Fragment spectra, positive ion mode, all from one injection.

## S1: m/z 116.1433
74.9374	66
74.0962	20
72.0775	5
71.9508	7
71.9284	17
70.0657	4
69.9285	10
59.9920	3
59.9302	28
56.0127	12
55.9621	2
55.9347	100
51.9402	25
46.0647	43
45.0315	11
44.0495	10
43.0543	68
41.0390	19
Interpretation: Likely formula C7H17N ([M+H]+, ion C7H18N+). Much of the strong signal is not assigned to this ion.

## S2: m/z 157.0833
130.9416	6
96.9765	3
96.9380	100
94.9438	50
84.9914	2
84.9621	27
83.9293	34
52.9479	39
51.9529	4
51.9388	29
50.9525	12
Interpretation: Likely inorganic or metal-containing ion. Estimated probability 0.80.

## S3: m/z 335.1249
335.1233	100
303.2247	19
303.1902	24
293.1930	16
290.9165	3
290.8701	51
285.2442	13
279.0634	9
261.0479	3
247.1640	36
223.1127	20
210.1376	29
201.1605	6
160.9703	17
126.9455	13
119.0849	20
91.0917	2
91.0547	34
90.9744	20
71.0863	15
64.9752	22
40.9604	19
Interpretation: Mass differences fit C4H8 to 279.0634. Small ions: 119.0849 C9H11+, 91.0547 C7H7+, 71.0863 C5H11+. Often a marker: 91.0547 (benzyl or tropylium); isomers are possible. No confident formula. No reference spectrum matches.

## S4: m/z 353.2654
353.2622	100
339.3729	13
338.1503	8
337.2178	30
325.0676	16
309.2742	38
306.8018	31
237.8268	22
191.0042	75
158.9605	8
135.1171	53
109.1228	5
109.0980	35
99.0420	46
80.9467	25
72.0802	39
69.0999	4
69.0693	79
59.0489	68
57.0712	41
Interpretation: Mass differences fit CO2 to 309.2742. Small ions: 135.1171 C10H15+, 72.0802 C4H10N+, 69.0693 C5H9+, 59.0489 C3H7O+. No confident formula. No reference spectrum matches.

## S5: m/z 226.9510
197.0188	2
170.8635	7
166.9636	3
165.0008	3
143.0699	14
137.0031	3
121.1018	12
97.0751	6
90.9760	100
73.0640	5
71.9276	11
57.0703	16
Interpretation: No confident formula. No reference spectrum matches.

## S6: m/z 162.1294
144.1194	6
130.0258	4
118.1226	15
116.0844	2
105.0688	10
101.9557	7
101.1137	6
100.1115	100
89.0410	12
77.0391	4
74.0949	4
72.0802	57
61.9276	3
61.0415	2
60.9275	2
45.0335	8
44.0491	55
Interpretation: Small ions: 100.1115 C6H14N+, 72.0802 C4H10N+, 44.0491 C2H6N+. No confident formula. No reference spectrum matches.

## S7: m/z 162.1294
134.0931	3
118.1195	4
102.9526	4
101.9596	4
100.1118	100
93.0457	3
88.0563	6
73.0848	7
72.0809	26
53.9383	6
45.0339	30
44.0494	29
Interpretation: Small ions: 100.1118 C6H14N+, 72.0809 C4H10N+, 44.0494 C2H6N+. No confident formula. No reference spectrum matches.

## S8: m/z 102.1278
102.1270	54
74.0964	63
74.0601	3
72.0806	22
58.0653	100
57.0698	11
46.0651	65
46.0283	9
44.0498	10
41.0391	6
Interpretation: Likely Triethylamine, CCN(CC)CC (C6H15N, [M+H]+). Likely class: Organonitrogen compounds. Estimated probability 0.80.
Candidates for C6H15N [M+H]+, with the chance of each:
- Triethylamine, CCN(CC)CC (80%)
- none of these (20%)
Peak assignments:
- m/z 102.1270 C6H16N+ (precursor)
- m/z 74.0964 C4H12N+ loss of C2H4
- m/z 72.0806 C4H10N+ loss of C2H6
- m/z 58.0653 C3H8N+ loss of C3H8
- m/z 57.0698 C4H9+ loss of C2H7N
- m/z 46.0651 C2H8N+ loss of C4H8
- m/z 44.0498 C2H6N+ loss of C4H10
- m/z 41.0391 C3H5+ loss of C3H11N

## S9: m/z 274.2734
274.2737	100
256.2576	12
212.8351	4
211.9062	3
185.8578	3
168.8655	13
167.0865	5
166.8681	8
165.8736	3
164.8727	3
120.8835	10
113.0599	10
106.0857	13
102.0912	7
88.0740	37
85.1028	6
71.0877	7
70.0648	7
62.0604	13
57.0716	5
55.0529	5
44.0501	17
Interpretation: Ion formula C16H36NO2+; adduct and structure open.

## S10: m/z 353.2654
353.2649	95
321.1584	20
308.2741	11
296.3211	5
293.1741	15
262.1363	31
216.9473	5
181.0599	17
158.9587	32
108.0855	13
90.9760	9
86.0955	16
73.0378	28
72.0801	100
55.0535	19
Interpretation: Small ions: 86.0955 C5H12N+, 72.0801 C4H10N+, 55.0535 C4H7+. Often a marker: 86.0955 (leucine or isoleucine immonium); isomers are possible. No confident formula. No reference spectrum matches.

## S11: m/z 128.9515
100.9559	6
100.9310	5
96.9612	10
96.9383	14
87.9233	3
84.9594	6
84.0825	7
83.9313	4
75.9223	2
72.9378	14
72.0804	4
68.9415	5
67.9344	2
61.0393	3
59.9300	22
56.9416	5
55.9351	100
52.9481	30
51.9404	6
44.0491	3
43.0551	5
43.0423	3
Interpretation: Likely inorganic or metal-containing ion. Estimated probability 0.80.

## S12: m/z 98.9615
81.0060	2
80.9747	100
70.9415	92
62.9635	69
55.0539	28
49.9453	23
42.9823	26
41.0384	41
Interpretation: Likely inorganic or metal-containing ion. Estimated probability 0.80.

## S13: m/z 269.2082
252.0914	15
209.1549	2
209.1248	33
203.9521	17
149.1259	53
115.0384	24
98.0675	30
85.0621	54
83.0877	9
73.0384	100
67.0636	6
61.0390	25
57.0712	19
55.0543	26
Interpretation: Small ions: 55.0543 C4H7+. No confident formula. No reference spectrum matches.

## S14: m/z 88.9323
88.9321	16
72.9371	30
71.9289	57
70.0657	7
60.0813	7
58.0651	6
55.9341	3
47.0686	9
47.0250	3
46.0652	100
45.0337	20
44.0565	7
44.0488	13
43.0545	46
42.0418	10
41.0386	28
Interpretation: Probably not a sample metabolite as such: iron adduct ion, FeHO2+. Estimated probability 0.97.

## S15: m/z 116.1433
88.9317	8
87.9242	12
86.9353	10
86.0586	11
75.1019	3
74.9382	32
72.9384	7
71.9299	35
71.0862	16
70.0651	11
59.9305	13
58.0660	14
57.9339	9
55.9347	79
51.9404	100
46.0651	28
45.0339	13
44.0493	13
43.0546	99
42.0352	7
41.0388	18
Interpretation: Likely formula C7H17N ([M+H]+, ion C7H18N+). Much of the strong signal is not assigned to this ion.

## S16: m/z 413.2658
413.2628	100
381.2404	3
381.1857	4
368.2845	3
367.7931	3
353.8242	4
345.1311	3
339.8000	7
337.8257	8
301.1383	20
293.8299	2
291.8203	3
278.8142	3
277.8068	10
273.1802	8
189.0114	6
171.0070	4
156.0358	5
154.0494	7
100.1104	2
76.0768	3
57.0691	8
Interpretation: Likely formula C24H38O4 ([M+Na]+, ion C24H38NaO4+).

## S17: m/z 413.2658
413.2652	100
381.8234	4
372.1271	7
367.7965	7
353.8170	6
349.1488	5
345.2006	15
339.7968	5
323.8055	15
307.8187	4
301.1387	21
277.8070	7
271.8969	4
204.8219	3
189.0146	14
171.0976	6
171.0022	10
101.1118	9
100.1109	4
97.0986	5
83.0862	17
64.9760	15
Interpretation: Likely formula C24H38O4 ([M+Na]+, ion C24H38NaO4+).

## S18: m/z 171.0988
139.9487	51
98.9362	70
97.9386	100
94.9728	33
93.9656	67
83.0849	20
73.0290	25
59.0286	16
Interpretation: No confident formula. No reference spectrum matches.

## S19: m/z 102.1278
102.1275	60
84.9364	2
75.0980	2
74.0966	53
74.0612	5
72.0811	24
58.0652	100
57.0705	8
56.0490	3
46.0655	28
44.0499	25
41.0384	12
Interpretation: Likely Triethylamine, CCN(CC)CC (C6H15N, [M+H]+). Likely class: Organonitrogen compounds. Estimated probability 0.80.
Candidates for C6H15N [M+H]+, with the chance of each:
- Triethylamine, CCN(CC)CC (80%)
- none of these (20%)
Peak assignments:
- m/z 102.1275 C6H16N+ (precursor)
- m/z 74.0966 C4H12N+ loss of C2H4
- m/z 72.0811 C4H10N+ loss of C2H6
- m/z 58.0652 C3H8N+ loss of C3H8
- m/z 57.0705 C4H9+ loss of C2H7N
- m/z 46.0655 C2H8N+ loss of C4H8
- m/z 44.0499 C2H6N+ loss of C4H10
- m/z 41.0384 C3H5+ loss of C3H11N

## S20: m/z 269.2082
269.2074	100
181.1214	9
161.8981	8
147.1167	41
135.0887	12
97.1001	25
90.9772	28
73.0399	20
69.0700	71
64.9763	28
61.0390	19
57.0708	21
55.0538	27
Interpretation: Small ions: 97.1001 C7H13+, 69.0700 C5H9+, 57.0708 C4H9+, 55.0538 C4H7+. No confident formula. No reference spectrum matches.

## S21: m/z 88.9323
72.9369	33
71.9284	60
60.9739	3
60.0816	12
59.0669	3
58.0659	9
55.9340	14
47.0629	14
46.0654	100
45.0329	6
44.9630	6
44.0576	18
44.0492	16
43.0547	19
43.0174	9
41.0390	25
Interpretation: Probably not a sample metabolite as such: iron adduct ion, FeHO2+. Estimated probability 0.97.

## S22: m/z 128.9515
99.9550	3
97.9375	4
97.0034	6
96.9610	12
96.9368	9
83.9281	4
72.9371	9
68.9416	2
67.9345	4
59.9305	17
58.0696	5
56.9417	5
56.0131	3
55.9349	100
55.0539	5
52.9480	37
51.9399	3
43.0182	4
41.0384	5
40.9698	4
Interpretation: Likely inorganic or metal-containing ion. Estimated probability 0.80.

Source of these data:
Sample origin: Homo sapiens
Mass spectrometer: 6545 Q-TOF LC/MS
Dataset: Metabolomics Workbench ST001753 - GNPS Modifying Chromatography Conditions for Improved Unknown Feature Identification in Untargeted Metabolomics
